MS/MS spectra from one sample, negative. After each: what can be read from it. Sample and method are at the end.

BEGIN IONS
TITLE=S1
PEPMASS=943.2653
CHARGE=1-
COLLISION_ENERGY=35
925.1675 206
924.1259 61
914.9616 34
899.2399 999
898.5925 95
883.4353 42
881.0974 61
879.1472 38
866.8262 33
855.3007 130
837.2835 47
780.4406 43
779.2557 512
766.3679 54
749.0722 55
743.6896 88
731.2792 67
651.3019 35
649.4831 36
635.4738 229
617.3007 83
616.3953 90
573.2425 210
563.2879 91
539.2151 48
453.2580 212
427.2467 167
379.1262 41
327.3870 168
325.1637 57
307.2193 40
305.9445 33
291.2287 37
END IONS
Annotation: Ion formula probably C48H47O20-. This scan alone may not settle the call. Estimated probability 0.78. RT 3308 s.
Assigned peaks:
- 379.1262 C15H23O11-
- 453.2580 C35H33-
- 539.2151 C26H35O12-
- 779.2557 C40H43O16-
- 899.2399 C46H43O19- (loss of C2H4O)

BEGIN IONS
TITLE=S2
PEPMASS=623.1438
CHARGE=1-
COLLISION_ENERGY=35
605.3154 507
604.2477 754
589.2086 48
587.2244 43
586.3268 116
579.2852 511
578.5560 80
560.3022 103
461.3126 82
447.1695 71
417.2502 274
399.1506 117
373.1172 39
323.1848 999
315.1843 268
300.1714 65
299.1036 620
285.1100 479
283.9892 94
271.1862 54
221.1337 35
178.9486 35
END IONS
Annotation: Ion formula probably C31H27O14-. This scan alone may not settle the call. Much of the strong signal is not assigned to this ion. RT 3315 s.

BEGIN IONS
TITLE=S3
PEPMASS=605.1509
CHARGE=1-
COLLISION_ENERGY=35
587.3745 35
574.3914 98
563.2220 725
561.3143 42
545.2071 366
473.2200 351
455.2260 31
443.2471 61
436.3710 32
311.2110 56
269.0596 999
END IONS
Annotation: Ion formula probably C28H29O15-. This scan alone may not settle the call. Much of the strong signal is not assigned to this ion. RT 3322 s.

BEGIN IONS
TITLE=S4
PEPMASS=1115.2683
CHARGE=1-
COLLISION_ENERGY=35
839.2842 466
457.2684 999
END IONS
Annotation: Ion formula probably C54H51O26-. This scan alone may not settle the call. RT 3351 s.

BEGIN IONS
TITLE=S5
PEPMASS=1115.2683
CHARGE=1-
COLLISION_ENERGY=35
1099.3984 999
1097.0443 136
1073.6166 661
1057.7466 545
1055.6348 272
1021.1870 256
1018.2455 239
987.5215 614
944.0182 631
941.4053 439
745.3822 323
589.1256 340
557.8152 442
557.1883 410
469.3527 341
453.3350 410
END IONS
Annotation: Ion formula probably C54H51O26-. This scan alone may not settle the call. Much of the strong signal is not assigned to this ion. RT 3353 s.

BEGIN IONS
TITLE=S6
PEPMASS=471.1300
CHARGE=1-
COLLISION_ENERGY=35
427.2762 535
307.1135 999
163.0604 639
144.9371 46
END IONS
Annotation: Tentatively O=C(C=Cc1ccc(O)cc1)OCC1OC(OC(=O)C=Cc2ccc(O)cc2)C(O)C(O)C1O or a related isomer (C24H24O10, [M-H]-). This scan alone may not settle the call. Estimated probability 0.59. RT 3362 s.
Assigned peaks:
- 163.0604 C6H11O5-
- 307.1135 C23H15O-

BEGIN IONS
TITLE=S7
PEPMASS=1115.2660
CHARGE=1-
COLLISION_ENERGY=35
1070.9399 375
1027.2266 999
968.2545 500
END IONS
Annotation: Ion formula probably C54H51O26-. This scan alone may not settle the call. RT 3406 s.

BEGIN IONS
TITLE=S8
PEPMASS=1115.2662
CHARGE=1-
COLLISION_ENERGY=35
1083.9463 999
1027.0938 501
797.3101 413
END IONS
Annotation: Ion formula probably C54H51O26-. Much of the strong signal is not assigned to this ion. RT 3409 s.

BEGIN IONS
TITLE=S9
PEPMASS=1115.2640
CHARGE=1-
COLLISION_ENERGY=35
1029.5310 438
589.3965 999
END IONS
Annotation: Ion formula probably C54H51O26-. This scan alone may not settle the call. Much of the strong signal is not assigned to this ion. RT 3419 s.

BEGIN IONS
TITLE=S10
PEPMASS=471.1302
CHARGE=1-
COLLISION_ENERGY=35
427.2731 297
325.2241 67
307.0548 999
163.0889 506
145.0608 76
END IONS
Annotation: The ion is C24H23O10-. This scan alone may not settle the call. Much of the strong signal is not assigned to this ion. RT 3424 s.

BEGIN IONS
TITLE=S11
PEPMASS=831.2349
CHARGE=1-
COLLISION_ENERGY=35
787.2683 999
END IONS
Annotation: Ion formula probably C39H43O20-. This scan alone may not settle the call. Much of the strong signal is not assigned to this ion. RT 3446 s.

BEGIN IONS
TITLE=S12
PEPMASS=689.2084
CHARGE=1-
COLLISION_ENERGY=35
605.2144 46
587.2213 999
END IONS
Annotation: Ion formula probably C33H37O16-. This scan alone may not settle the call. Much of the strong signal is not assigned to this ion. RT 3513 s.

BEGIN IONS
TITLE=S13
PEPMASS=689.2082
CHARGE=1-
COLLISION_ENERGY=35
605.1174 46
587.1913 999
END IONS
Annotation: Ion formula probably C33H37O16-. This scan alone may not settle the call. Much of the strong signal is not assigned to this ion. RT 3517 s.

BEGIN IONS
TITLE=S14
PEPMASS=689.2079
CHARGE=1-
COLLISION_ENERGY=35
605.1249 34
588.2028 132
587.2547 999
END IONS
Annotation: Ion formula probably C33H37O16-. This scan alone may not settle the call. Much of the strong signal is not assigned to this ion. RT 3520 s.

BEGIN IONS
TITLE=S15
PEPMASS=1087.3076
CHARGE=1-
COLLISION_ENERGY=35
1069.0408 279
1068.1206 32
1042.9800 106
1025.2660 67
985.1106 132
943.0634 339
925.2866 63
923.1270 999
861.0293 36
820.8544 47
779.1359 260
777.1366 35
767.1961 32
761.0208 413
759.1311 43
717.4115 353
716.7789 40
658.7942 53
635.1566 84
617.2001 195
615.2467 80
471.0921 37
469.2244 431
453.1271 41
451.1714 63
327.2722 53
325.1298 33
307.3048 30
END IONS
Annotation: Ion formula probably C54H55O24-. This scan alone may not settle the call. Much of the strong signal is not assigned to this ion. RT 3617 s.

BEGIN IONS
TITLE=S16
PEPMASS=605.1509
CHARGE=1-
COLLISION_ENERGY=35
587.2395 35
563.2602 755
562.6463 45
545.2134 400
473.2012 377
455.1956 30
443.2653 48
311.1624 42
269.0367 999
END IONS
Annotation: The ion is C28H29O15-. This scan alone may not settle the call. Much of the strong signal is not assigned to this ion. RT 3673 s.

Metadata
Listed for the study as a whole: Petroselinum crispum, blank sample
MS platform: LTQ-FT (Thermo Fisher Scientific)
This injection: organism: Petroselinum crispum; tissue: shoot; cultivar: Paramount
Dataset: LC-MS analysis of parsley
Accession: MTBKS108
